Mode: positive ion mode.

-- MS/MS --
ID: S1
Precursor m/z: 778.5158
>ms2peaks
89.0568 [0.022]
133.0855 [0.048] = C6H13O3+
145.1001 [0.062] = C11H13+
149.1306 [0.027]
161.1326 [0.020]
171.1361 [0.319] = C10H19O2+
172.1399 [0.027]
199.1433 [0.038]
201.1600 [0.030]
213.1625 [0.022]
215.1746 [0.034]
245.1513 [0.027]
309.2568 [0.373] = C23H33+
310.2586 [0.089]
319.2374 [0.033]
327.2656 [0.024]
337.2503 [0.127] = C24H33O+
338.2534 [0.029]
355.2617 [0.485] = C24H35O2+
356.2657 [0.078]
373.2720 [0.665] = C24H37O3+
374.2759 [0.098]
391.2827 [1.000] = C24H39O4+
392.2863 [0.190]
761.4966 [0.023]
778.5192 [0.235]
Call: [M+NH4]+ of C36H72O16; best candidate, uncertain: CCCCCCCC(=O)OCCOCCOCCOCCOCCOCCOCCOCCOCCOCCOCCOCCOCCOCCO. Class: Fatty Acyls. A better scan would help confirm this. (p = 0.67). RT 308 s.
Structure candidates for C36H72O16 [M+NH4]+, most likely first: CCCCCCCC(=O)OCCOCCOCCOCCOCCOCCOCCOCCOCCOCCOCCOCCOCCOCCO 0.67; CCCCC(CC)C(=O)OCCOCCOCCOCCOCCOCCOCCOCCOCCOCCOCCOCCOCCOCCO 0.03; not listed 0.30

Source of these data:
Sample origin: Homo sapiens
Mass spectrometer: maXis impact HD
Sample metadata: extract: 90% ethanol-water; method: reverse-phase C18 LC-MS, maXis Impact HD qTOF; material: stool (fecal swab)
Dataset: American Gut Phase 1 - Metabolomics
